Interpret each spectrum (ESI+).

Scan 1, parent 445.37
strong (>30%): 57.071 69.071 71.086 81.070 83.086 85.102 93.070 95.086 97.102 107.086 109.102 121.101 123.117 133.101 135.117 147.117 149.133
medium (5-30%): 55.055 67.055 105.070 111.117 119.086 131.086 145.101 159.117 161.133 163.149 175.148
Low-mass fragments fit 135.117 C10H15+, 121.101 C9H13+, 109.102 C8H13+, 107.086 C8H11+, 95.086 C7H11+, 83.086 C6H11+, 81.070 C6H9+, 71.086 C5H11+. Eluted at 472 s.

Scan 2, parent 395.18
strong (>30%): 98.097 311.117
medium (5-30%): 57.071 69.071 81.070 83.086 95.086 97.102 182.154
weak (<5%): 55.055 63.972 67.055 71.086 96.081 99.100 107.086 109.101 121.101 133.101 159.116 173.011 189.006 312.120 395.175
Low-mass fragments fit 98.097 C6H12N+, 97.102 C7H13+, 95.086 C7H11+, 83.086 C6H11+, 81.070 C6H9+, 69.071 C5H9+. Eluted at 468 s.

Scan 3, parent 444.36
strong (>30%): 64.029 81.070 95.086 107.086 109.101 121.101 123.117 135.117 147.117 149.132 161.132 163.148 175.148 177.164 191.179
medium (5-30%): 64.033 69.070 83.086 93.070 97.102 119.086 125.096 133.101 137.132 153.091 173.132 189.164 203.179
Low-mass fragments fit 149.132 C11H17+, 135.117 C10H15+, 123.117 C9H15+, 121.101 C9H13+, 109.101 C8H13+, 107.086 C8H11+, 95.086 C7H11+, 81.070 C6H9+. Eluted at 471 s.

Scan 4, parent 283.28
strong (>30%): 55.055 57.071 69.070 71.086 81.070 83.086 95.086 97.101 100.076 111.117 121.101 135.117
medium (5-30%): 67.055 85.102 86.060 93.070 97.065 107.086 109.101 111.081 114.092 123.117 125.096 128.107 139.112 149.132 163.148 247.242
Low-mass fragments fit 83.086 C6H11+, 81.070 C6H9+, 71.086 C5H11+, 69.070 C5H9+, 67.055 C5H7+, 55.055 C4H7+. Eluted at 477 s.

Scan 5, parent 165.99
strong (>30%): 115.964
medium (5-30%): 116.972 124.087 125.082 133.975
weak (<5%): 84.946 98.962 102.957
Reads as inorganic or metal-containing ion. (p = 0.80). Eluted at 472 s.

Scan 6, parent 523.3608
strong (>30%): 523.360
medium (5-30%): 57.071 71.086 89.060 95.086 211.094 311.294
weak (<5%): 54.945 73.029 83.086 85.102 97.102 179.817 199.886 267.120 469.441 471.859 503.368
Low-mass fragments fit 97.102 C7H13+, 95.086 C7H11+, 89.060 C4H9O2+, 85.102 C6H13+, 83.086 C6H11+, 73.029 C3H5O2+. Eluted at 472 s.

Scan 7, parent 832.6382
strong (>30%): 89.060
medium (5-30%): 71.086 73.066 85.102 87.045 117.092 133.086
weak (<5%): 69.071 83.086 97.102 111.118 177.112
Low-mass fragments fit 133.086 C6H13O3+, 117.092 C6H13O2+, 87.045 C4H7O2+. Eluted at 485 s.

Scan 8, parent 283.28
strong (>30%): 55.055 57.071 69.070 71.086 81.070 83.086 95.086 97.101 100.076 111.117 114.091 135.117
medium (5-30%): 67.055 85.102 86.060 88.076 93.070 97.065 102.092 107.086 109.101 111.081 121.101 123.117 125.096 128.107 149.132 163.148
Low-mass fragments fit 83.086 C6H11+, 81.070 C6H9+, 71.086 C5H11+, 69.070 C5H9+, 67.055 C5H7+. Eluted at 472 s.

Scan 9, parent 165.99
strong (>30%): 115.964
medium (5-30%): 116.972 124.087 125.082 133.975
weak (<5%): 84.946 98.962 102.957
Reads as inorganic or metal-containing ion. (p = 0.80). Eluted at 468 s.

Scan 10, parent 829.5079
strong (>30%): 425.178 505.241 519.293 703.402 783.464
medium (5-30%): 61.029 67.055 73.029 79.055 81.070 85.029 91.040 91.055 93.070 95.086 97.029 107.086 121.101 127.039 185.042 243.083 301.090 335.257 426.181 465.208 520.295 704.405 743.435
Low-mass fragments fit 121.101 C9H13+, 97.029 C5H5O2+, 95.086 C7H11+, 93.070 C7H9+, 91.040 C3H7O3+, 85.029 C4H5O2+, 81.070 C6H9+, 61.029 C2H5O2+. Eluted at 473 s.

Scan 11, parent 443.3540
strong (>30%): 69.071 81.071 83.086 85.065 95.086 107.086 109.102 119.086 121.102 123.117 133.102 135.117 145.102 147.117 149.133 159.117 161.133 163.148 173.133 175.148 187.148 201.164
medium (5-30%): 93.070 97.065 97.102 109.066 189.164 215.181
Low-mass fragments fit 135.117 C10H15+, 133.102 C10H13+, 121.102 C9H13+, 109.102 C8H13+, 107.086 C8H11+, 95.086 C7H11+, 85.065 C5H9O+, 81.071 C6H9+. Eluted at 465 s.

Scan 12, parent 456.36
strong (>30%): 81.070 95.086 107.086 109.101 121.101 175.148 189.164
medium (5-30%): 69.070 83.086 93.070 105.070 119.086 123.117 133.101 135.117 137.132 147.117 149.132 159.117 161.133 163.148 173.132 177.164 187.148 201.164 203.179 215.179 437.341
Low-mass fragments fit 161.133 C12H17+, 135.117 C10H15+, 121.101 C9H13+, 119.086 C9H11+, 109.101 C8H13+, 107.086 C8H11+, 95.086 C7H11+, 81.070 C6H9+. Eluted at 467 s.

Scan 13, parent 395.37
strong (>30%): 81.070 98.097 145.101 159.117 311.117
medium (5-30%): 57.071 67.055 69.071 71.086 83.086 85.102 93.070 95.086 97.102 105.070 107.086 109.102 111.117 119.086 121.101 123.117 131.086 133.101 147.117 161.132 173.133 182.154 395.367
Low-mass fragments fit 159.117 C12H15+, 147.117 C11H15+, 145.101 C11H13+, 133.101 C10H13+, 109.102 C8H13+, 98.097 C6H12N+, 95.086 C7H11+, 81.070 C6H9+. Eluted at 476 s.

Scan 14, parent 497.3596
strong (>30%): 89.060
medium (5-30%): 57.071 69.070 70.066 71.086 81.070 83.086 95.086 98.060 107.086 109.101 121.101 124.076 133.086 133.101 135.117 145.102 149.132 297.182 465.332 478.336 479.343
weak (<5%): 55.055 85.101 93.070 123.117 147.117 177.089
Low-mass fragments fit 133.086 C6H13O3+, 109.101 C8H13+, 98.060 C5H8NO+, 95.086 C7H11+, 89.060 C4H9O2+, 81.070 C6H9+, 71.086 C5H11+, 57.071 C4H9+. Eluted at 477 s.

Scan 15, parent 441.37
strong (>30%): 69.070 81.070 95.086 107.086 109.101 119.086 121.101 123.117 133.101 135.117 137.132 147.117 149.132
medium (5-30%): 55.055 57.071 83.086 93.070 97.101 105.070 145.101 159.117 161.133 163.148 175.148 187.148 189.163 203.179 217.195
Low-mass fragments fit 149.132 C11H17+, 137.132 C10H17+, 135.117 C10H15+, 121.101 C9H13+, 109.101 C8H13+, 107.086 C8H11+, 95.086 C7H11+, 81.070 C6H9+. Eluted at 471 s.

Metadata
Species: Euphorbiaceae
MS platform: Q-Exactive Plus
Preparation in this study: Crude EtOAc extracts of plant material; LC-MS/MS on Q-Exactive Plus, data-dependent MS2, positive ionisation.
Extract: ethyl acetate
Setting: New Caledonia
Material: plant crude extract
Method: Q-Exactive Plus, ddMS2, positive mode
Data set: New Caledonian Euphorbiaceae part2
Repository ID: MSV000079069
